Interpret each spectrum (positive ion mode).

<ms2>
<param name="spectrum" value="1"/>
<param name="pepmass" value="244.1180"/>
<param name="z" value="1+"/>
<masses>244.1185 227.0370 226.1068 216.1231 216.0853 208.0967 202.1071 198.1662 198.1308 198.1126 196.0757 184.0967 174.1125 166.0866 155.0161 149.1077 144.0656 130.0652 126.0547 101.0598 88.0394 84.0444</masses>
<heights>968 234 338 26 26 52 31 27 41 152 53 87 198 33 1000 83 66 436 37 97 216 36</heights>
<label>"C11H18NO5+ (precursor)" "" "C11H16NO4+ (loss of H2O)" "" "" "C11H14NO3+ (loss of 2 H2O)" "" "" "" "C10H16NO3+ (loss of CH2O2)" "" "C9H14NO3+ (loss of C2H4O2)" "C8H16NO3+ (loss of C3H2O2)" "" "" "" "C6H10NO3+" "C9H8N+" "" "C5H9O2+" "C3H6NO2+" ""</label>
</ms2>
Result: Best ion formula, uncertain: C11H18NO5+. Estimated probability 0.63. RT = 499 s

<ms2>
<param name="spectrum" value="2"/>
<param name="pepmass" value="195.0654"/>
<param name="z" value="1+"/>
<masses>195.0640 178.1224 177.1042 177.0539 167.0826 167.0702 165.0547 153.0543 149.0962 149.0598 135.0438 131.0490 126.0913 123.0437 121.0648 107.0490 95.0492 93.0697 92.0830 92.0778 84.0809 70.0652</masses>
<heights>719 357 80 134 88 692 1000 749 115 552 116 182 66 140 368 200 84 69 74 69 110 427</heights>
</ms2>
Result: Neutral losses: CO to 167.0702, CH2O to 165.0547, C2H2O to 153.0543, CH2O2 to 149.0598. Fragments with one fitting formula: 153.0543 C8H9O3+, 123.0437 C7H7O2+, 121.0648 C8H9O+, 107.0490 C7H7O+, 95.0492 C6H7O+, 93.0697 C7H9+. RT = 499 s

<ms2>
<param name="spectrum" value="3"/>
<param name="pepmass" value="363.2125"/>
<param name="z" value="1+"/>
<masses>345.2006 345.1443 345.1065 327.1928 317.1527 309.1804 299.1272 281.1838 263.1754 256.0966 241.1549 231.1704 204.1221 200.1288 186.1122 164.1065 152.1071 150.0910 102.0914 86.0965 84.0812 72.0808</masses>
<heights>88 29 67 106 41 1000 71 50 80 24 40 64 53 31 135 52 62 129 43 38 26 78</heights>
<label>"C16H29N2O6+ (loss of H2O)" "" "" "" "" "C16H25N2O4+ (loss of 3 H2O)" "" "" "C15H23N2O2+" "" "" "C11H23N2O3+" "C9H18NO4+" "" "C9H16NO3+" "C10H14NO+" "C9H14NO+" "C9H12NO+" "C5H12NO+" "" "" "C4H10N+"</label>
</ms2>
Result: Likely formula C16H30N2O7 ([M+H]+, ion C16H31N2O7+). Estimated probability 0.74. RT = 502 s

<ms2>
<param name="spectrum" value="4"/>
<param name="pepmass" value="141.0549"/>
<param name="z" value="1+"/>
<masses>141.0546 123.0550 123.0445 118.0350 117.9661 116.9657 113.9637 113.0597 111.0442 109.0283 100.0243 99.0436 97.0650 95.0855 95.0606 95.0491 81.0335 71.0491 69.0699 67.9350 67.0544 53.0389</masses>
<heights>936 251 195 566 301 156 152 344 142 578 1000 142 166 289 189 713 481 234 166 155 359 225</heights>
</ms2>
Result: Neutral losses: CH4O to 109.0283, CH2O2 to 95.0491, C2H4O2 to 81.0335, C2H2O3 to 67.0544. Fragments with one fitting formula: 123.0445 C7H7O2+, 113.0597 C6H9O2+, 111.0442 C6H7O2+, 109.0283 C6H5O2+, 97.0650 C6H9O+, 95.0606 C5H7N2+, 95.0491 C6H7O+, 81.0335 C5H5O+, 71.0491 C4H7O+, 69.0699 C5H9+, 67.0544 C5H7+, 53.0389 C4H5+. RT = 504 s

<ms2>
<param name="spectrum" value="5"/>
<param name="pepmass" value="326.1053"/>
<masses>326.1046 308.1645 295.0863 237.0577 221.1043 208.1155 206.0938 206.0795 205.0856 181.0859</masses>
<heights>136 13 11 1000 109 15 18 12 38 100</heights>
<label>"C15H20NO5S+ (precursor)" "" "" "C12H13O3S+ (loss of C3H7NO2)" "C12H15NO3+•" "" "" "" "" "C10H13O3+"</label>
</ms2>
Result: Best ion formula, uncertain: C15H20NO5S+. Estimated probability 0.77. RT = 504 s

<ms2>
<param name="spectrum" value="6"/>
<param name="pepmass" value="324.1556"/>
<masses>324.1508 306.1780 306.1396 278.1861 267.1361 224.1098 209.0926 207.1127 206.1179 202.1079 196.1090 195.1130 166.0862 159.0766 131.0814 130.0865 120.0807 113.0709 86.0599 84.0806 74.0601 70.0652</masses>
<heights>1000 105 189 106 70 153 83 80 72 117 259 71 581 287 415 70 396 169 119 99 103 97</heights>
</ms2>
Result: Neutral losses: C5H7NO3 to 195.1130. Fragments with one fitting formula: 159.0766 C6H11N2O3+, 131.0814 C5H11N2O2+, 130.0865 C6H12NO2+, 120.0807 C8H10N+, 113.0709 C5H9N2O+, 86.0599 C4H8NO+, 84.0806 C5H10N+, 74.0601 C3H8NO+, 70.0652 C4H8N+. Often a marker: 120.0807 (phenylalanine immonium), 84.0806 (lysine or pipecolate immonium), 70.0652 (proline immonium); isomers are possible. Tentative formulas, best first: C15H22N3O5+ (score 0.10, explains 78%). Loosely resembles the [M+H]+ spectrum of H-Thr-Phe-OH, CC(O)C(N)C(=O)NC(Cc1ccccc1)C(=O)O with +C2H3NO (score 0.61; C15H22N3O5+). RT = 505 s

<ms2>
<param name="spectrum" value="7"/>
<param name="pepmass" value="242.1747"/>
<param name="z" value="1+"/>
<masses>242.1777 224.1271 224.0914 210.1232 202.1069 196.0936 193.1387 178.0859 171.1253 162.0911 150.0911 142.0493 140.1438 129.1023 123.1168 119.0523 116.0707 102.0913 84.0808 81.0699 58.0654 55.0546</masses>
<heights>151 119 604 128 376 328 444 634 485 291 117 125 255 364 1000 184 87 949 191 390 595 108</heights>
<label>"C13H24NO3+ (precursor)" "" "" "" "" "" "" "" "" "C10H12NO+ (loss of C3H12O2)" "" "C6H8NO3+" "C9H18N+" "" "C9H15+" "" "C5H10NO2+" "C5H12NO+" "C5H10N+" "C6H9+" "C3H8N+" "C4H7+"</label>
</ms2>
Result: Best ion formula, uncertain: C13H24NO3+. Estimated probability 0.84. RT = 505 s.
Chance of each structure for C13H23NO3 [M+H]+: CC1(C)CC(OC(=O)C2CC2)CC(C)(C)N1O, p=9%; CC(=CO)C(=O)OC1CC(C)(C)NC(C)(C)C1, p=3%; (2,2,6,6-tetramethylpiperidin-4-yl) 3-oxobutanoate, CC(=O)CC(=O)OC1CC(C)(C)NC(C)(C)C1, p=3%; something else, p=85%

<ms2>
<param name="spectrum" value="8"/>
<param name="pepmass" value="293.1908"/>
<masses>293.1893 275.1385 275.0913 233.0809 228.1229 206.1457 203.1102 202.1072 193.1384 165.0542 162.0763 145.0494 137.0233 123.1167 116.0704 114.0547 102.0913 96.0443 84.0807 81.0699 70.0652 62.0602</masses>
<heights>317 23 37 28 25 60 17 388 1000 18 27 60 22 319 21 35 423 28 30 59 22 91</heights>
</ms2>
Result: Fragments with one fitting formula: 123.1167 C9H15+, 102.0913 C5H12NO+, 81.0699 C6H9+, 62.0602 C2H8NO+. RT = 506 s

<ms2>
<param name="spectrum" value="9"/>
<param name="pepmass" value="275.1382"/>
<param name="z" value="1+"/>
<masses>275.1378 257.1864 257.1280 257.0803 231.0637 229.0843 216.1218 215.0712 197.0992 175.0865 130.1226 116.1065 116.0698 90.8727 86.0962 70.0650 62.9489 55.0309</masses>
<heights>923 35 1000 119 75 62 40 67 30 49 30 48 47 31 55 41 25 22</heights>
<label>"C15H19N2O3+ (precursor)" "" "C15H17N2O2+ (loss of H2O)" "" "" "" "" "" "" "C10H11N2O+" "" "C6H14NO+" "C5H10NO2+" "" "C5H12N+" "C4H8N+" "" ""</label>
</ms2>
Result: Best ion formula, uncertain: C15H19N2O3+. Estimated probability 0.52. RT = 508 s

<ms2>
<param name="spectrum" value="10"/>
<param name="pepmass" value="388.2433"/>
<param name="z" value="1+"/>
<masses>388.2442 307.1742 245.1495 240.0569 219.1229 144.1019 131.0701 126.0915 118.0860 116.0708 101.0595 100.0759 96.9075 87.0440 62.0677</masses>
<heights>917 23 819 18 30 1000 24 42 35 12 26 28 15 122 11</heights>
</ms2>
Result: Tentative formulas, best first: C18H34N3O6+ (score 0.52, explains 91%). If right, neutral C18H33N3O6, [M+H]+. Under C18H34N3O6+: main product ions: 245.1495 C11H21N2O4+, 144.1019 C7H14NO2+, 126.0915 C7H12NO+, 87.0440 C4H7O2+. RT = 509 s

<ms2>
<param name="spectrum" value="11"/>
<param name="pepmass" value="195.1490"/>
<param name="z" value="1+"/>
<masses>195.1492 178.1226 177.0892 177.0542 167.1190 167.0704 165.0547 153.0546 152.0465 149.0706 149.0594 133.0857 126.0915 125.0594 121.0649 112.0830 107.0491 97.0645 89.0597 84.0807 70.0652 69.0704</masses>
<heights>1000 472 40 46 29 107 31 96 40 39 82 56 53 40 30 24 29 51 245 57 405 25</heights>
<label>"C11H19N2O+ (precursor)" "C11H16NO+ (loss of NH3)" "" "" "" "" "" "" "" "" "" "" "C7H12NO+ (loss of C4H7N)" "" "C8H9O+ (loss of C3H10N2)" "" "C7H7O+ (loss of C4H12N2)" "C6H9O+ (loss of C5H10N2)" "" "C5H10N+" "C4H8N+" "C5H9+"</label>
</ms2>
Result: Best ion formula, uncertain: C11H19N2O+. Estimated probability 0.88. RT = 510 s

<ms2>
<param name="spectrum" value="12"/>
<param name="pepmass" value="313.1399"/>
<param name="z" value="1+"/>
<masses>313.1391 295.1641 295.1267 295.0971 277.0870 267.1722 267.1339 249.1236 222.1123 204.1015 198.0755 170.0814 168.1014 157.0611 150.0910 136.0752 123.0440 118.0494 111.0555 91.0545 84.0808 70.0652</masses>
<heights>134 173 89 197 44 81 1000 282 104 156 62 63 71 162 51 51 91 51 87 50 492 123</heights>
<label>"C14H21N2O6+ (precursor)" "" "" "" "" "" "C13H19N2O4+ (loss of CH2O2)" "C13H17N2O3+ (loss of CH2O2 + H2O)" "C12H16NO3+ (loss of C2H5NO3)" "C12H14NO2+" "C9H12NO4+" "C8H12NO3+" "C9H14NO2+" "C6H9N2O3+" "C9H12NO+" "C8H10NO+" "C7H7O2+" "C4H8NO3+" "C5H7N2O+" "C7H7+" "C5H10N+" "C4H8N+"</label>
</ms2>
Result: Likely formula C14H20N2O6 ([M+H]+, ion C14H21N2O6+). Class: Carboxylic acids and derivatives. Estimated probability 0.82. RT = 512 s

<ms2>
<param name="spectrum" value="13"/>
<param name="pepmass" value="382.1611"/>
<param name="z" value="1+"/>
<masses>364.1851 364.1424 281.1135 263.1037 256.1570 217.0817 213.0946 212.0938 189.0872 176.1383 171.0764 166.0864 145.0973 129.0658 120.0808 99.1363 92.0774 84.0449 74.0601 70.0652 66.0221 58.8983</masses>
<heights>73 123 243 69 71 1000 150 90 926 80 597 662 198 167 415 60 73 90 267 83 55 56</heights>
<label>"" "" "C13H17N2O5+" "" "" "C8H13N2O5+" "" "" "C7H13N2O4+" "" "C7H11N2O3+" "C9H12NO2+" "C6H13N2O2+" "C5H9N2O2+" "C8H10N+" "" "" "C4H6NO+" "C3H8NO+" "C4H8N+" "" ""</label>
</ms2>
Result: [M+H]+ of C17H23N3O7; a weak lead is Thr-Asp-Phe, CC(O)C(N)C(=O)NC(CC(=O)O)C(=O)NC(Cc1ccccc1)C(=O)O or something close to it. Class: Polypeptides. Estimated probability 0.64. RT = 514 s.
Chance of each structure for C17H23N3O7 [M+H]+: Thr-Asp-Phe, CC(O)C(N)C(=O)NC(CC(=O)O)C(=O)NC(Cc1ccccc1)C(=O)O, p=64%; something else, p=36%

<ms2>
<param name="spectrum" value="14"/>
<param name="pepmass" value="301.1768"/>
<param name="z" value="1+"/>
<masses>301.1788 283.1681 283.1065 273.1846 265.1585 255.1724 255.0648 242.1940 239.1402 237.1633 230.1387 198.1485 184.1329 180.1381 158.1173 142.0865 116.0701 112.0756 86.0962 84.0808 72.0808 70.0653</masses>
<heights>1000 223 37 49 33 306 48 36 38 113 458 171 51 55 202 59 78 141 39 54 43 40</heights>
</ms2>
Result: Neutral losses: CH2O2 to 255.1724. Fragments with one fitting formula: 158.1173 C8H16NO2+, 142.0865 C7H12NO2+, 116.0701 C5H10NO2+, 112.0756 C6H10NO+, 86.0962 C5H12N+, 84.0808 C5H10N+, 72.0808 C4H10N+, 70.0653 C4H8N+. RT = 515 s

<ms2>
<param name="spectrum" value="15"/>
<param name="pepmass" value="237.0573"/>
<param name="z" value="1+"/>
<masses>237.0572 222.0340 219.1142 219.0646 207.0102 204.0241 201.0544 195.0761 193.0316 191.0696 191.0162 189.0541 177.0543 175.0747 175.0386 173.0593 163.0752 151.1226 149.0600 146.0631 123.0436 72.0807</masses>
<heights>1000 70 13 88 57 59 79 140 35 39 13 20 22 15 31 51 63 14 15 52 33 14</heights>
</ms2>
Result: Neutral losses: CH4S to 189.0541. RT = 516 s

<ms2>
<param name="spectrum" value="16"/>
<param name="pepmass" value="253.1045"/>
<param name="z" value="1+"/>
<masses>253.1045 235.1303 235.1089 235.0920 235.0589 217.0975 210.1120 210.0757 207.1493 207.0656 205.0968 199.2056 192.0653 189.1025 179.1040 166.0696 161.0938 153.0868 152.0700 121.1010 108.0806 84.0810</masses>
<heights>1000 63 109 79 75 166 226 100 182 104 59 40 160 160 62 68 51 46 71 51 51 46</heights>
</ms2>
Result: Neutral losses: C2H2O3 to 179.1040. Fragments with one fitting formula: 121.1010 C9H13+, 108.0806 C7H10N+, 84.0810 C5H10N+. Often a marker: 84.0810 (lysine or pipecolate immonium); isomers are possible. RT = 517 s

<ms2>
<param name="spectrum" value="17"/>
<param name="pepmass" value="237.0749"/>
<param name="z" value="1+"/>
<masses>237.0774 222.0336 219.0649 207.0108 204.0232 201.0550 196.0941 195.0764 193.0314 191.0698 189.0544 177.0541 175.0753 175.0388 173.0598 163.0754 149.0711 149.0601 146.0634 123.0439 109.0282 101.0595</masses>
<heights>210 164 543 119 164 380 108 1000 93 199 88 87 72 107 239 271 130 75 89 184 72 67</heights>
<label>"C12H13O5+ (precursor)" "" "C12H11O4+ (loss of H2O)" "" "" "C12H9O3+ (loss of 2 H2O)" "" "" "" "C11H11O3+ (loss of CH2O2)" "C11H9O3+ (loss of CH4O2)" "C10H9O3+ (loss of C2H4O2)" "C11H11O2+ (loss of CH2O3)" "C10H7O3+ (loss of C2H6O2)" "C11H9O2+ (loss of CH2O2 + H2O)" "C10H11O2+ (loss of C2H2O3)" "" "C9H9O2+ (loss of C3H4O3)" "" "C7H7O2+" "C6H5O2+" "C5H9O2+"</label>
</ms2>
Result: Best ion formula, uncertain: C12H13O5+. Estimated probability 0.69. RT = 517 s

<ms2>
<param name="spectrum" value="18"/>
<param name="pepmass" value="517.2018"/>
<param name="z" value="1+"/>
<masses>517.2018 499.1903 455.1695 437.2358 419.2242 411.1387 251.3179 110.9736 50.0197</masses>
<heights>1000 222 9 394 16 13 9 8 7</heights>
<label>"C18H39NaO13P+ (precursor)" "C18H37NaO12P+ (loss of H2O)" "" "C18H38NaO10+ (loss of HPO3)" "C18H36NaO9+ (loss of H3PO4)" "" "" "" ""</label>
</ms2>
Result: Likely formula C18H39O13P ([M+Na]+, ion C18H39NaO13P+). Estimated probability 0.86. RT = 518 s.
Chance of each structure for C18H39O13P [M+Na]+: O=P(O)(O)OCCOCCOCCOCCOCCOCCOCCOCCOCCO (in silico), p=16%; something else, p=84%

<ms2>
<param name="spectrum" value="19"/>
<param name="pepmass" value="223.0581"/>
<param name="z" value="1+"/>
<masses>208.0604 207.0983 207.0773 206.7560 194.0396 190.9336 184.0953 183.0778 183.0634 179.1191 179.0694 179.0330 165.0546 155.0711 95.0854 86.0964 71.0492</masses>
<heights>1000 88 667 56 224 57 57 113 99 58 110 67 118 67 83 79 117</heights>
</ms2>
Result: Neutral losses: CO2 to 179.0694. Fragments with one fitting formula: 95.0854 C7H11+, 71.0492 C4H7O+. RT = 519 s

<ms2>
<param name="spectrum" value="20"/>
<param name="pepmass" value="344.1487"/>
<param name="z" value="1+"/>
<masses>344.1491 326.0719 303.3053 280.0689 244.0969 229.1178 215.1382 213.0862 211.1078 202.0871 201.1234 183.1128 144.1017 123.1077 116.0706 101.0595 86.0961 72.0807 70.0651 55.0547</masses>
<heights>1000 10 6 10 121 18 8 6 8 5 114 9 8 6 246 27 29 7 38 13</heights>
<label>"C19H22NO5+ (precursor)" "" "" "" "C14H14NO3+" "" "" "" "" "" "" "" "" "" "C5H10NO2+" "C5H9O2+" "C5H12N+" "" "C4H8N+" "C4H7+"</label>
</ms2>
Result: Best ion formula, uncertain: C19H22NO5+. Estimated probability 0.64. RT = 519 s

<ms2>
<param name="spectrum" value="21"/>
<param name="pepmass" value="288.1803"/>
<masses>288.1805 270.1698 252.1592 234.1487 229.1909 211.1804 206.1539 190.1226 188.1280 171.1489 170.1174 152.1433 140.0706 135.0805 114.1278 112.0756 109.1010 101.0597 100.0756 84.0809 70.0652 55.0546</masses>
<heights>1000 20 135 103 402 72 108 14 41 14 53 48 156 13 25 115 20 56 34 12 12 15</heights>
<label>"C14H26NO5+ (precursor)" "C14H24NO4+ (loss of H2O)" "C14H22NO3+ (loss of 2 H2O)" "C14H20NO2+ (loss of 3 H2O)" "" "" "C13H20NO+ (loss of CH6O4)" "" "C9H18NO3+" "" "C9H16NO2+" "C10H18N+" "C7H10NO2+" "" "C7H16N+" "C6H10NO+" "C8H13+" "C5H9O2+" "C5H10NO+" "" "" ""</label>
</ms2>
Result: Likely formula C14H25NO5 ([M+H]+, ion C14H26NO5+). Estimated probability 0.82. RT = 520 s

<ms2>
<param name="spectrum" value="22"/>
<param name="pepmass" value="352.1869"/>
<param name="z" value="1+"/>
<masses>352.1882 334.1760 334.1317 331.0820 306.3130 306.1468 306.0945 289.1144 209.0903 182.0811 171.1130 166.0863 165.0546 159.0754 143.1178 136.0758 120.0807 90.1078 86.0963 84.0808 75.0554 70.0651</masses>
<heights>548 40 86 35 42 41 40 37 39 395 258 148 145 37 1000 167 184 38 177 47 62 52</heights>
<label>"C17H26N3O5+ (precursor)" "" "" "" "" "" "" "" "" "C9H12NO3+" "C8H15N2O2+" "C9H12NO2+" "C9H9O3+" "" "C7H15N2O+" "C8H10NO+" "C8H10N+" "" "C5H12N+" "C5H10N+" "C2H7N2O+" "C4H8N+"</label>
</ms2>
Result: [M+H]+ of C17H25N3O5; a weak lead is Gly-Ile-Tyr, CCC(C)C(NC(=O)CN)C(=O)NC(Cc1ccc(O)cc1)C(=O)O or something close to it. Estimated probability 0.52. RT = 521 s.
Chance of each structure for C17H25N3O5 [M+H]+: Gly-Leu-Tyr, CC(C)CC(NC(=O)CN)C(=O)NC(Cc1ccc(O)cc1)C(=O)O, p=20%; Gly-Ile-Tyr, CCC(C)C(NC(=O)CN)C(=O)NC(Cc1ccc(O)cc1)C(=O)O, p=12%; something else, p=68%

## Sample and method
Source: Homo sapiens
Preparation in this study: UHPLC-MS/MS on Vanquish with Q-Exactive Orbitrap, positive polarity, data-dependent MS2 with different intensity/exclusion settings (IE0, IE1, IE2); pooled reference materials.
This injection: material: stool; method: LC-MS/MS positive, data-dependent MS2 setting IE1; treatment: vegan diet; extract: wet
Data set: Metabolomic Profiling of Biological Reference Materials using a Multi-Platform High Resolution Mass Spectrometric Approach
Tags: Metabolomics, Biofluid
